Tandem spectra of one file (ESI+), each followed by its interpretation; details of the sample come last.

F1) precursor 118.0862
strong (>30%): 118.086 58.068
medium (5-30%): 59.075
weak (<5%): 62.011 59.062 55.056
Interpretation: The ion is C5H12NO2+. RT 308 s.

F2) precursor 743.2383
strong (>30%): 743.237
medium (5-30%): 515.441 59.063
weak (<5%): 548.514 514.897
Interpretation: Best ion formula, uncertain: C33H43O19+. RT 295 s.

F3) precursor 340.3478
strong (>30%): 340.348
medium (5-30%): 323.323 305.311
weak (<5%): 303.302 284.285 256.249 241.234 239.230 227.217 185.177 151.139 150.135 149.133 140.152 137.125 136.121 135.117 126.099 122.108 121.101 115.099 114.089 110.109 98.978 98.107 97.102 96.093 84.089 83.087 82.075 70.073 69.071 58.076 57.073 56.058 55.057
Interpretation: Precursor loses NH3 to 323.323, H2O + NH3 to 305.311. By mass alone: 135.117 C10H15+, 121.101 C9H13+, 97.102 C7H13+. No confident formula. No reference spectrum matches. RT 271 s.

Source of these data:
Species: Mus musculus
Run details: method: positive ion mode; genotype: db/db diabetic; health: diabetic; material: Retina
Study: Metabolomics Workbench ST000667 - GNPS - Diabetic Microvascular Plasma/Tissue Comparison
Tags: Metabolomics Workbench, ST000667, MS analysis
